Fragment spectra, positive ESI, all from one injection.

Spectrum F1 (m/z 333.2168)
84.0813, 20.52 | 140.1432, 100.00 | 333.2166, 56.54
[M+H]+ of C19H28N2O3; a weak lead is CCCCCN1CCCC1C(=O)NC(Cc1ccccc1)C(=O)O or something close to it. (p = 0.51). RT = 2.2 min.
Peak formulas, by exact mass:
  84.0813 C5H10N+
  140.1432 C9H18N+
  333.2166 precursor
Chance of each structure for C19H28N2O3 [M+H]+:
  CCCCCN1CCCC1C(=O)NC(Cc1ccccc1)C(=O)O, p=0.51
  other, p=0.49

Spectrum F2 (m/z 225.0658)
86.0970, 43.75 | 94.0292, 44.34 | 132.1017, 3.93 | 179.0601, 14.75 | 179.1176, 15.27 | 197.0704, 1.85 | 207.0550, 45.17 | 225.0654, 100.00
Likely phenazine-1-carboxylic acid, O=C(O)c1cccc2nc3ccccc3nc12 (C13H8N2O2, [M+H]+). (p = 0.84). RT = 2.2 min.
Peak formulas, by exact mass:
  94.0292 C5H4NO+
  179.0601 C12H7N2+ (CH2O2 lost)
  197.0704 C12H9N2O+ (CO lost)
  207.0550 C13H7N2O+ (H2O lost)
  225.0654 precursor
Chance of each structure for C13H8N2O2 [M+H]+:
  phenazine-1-carboxylic acid, O=C(O)c1cccc2nc3ccccc3nc12, p=0.84
  other, p=0.16

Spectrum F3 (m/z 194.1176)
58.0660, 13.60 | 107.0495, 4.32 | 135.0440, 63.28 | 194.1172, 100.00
[M]+ of C11H16NO2; best candidate, uncertain: (4-carboxyphenyl)methyl-trimethylazanium, C[N+](C)(C)Cc1ccc(C(=O)O)cc1. (p = 0.58). RT = 2.2 min.
Peak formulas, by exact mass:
  58.0660 C3H8N+
  107.0495 C7H7O+ (C4H9NO lost)
  135.0440 C8H7O2+ (C3H9N lost)
  194.1172 precursor
Chance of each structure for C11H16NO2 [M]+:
  (4-carboxyphenyl)methyl-trimethylazanium, C[N+](C)(C)Cc1ccc(C(=O)O)cc1, p=0.58
  (3-carboxyphenyl)methyl-trimethylazanium, C[N+](C)(C)Cc1cccc(C(=O)O)c1, p=0.06
  other, p=0.36

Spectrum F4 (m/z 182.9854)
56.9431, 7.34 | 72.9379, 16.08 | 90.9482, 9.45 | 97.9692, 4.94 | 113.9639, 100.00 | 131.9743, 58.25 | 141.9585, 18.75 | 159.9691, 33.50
Reads as inorganic or metal-containing ion. (p = 0.80). RT = 2.2 min

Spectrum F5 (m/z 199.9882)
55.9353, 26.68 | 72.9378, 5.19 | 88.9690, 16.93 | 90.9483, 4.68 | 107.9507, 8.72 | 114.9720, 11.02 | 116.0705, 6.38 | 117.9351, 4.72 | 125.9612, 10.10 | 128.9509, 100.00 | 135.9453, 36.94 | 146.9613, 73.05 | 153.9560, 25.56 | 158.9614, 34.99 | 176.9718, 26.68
Reads as inorganic or metal-containing ion. (p = 0.80). RT = 2.2 min

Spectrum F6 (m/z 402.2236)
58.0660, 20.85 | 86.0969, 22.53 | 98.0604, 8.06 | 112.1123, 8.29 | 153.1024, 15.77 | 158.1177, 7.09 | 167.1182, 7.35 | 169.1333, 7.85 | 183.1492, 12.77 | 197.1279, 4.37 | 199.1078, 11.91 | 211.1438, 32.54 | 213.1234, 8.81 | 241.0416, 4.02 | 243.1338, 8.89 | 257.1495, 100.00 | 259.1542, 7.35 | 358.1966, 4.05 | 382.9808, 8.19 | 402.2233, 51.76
C18H32N3O7+; most likely C18H31N3O7 as [M+H]+. No structure assigned. (p = 0.84). RT = 2.2 min.
Peak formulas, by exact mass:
  58.0660 C3H8N+
  86.0969 C5H12N+
  98.0604 C5H8NO+
  112.1123 C7H14N+
  153.1024 C8H13N2O+
  158.1177 C8H16NO2+
  167.1182 C9H15N2O+
  169.1333 C9H17N2O+
  183.1492 C10H19N2O+
  197.1279 C10H17N2O2+
  199.1078 C9H15N2O3+
  211.1438 C11H19N2O2+
  213.1234 C10H17N2O3+
  243.1338 C11H19N2O4+
  257.1495 C12H21N2O4+
  358.1966 C16H28N3O6+ (C2H4O lost)
  402.2233 precursor

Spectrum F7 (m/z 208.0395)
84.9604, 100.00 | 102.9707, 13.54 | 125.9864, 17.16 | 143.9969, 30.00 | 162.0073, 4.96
Reads as calcium adduct ion (CaC7H10N3O2+). (p = 0.80). RT = 2.2 min

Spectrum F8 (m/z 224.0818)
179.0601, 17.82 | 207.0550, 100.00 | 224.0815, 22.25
Likely phenazine-1-carboxamide, NC(=O)c1cccc2nc3ccccc3nc12 (C13H9N3O, [M+H]+). Class: Diazanaphthalenes. (p = 0.85). RT = 2.3 min.
Peak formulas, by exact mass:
  179.0601 C12H7N2+ (CH3NO lost)
  207.0550 C13H7N2O+ (NH3 lost)
  224.0815 precursor
Chance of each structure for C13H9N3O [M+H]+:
  phenazine-1-carboxamide, NC(=O)c1cccc2nc3ccccc3nc12, p=0.85
  other, p=0.15

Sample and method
Sample origin: Pseudomonas aeruginosa
MS platform: Q Exactive Focus
Study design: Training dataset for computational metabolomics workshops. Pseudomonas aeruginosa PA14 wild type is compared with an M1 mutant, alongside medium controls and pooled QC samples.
Preparation in this study: UHPLC-HRMS on a Q Exactive Focus in positive ionisation mode.
Strain: PA14
Genotype: wild type
Method: UHPLC-HRMS Q Exactive Focus positive mode
Title: PA M1 PA14 dataset workshop material
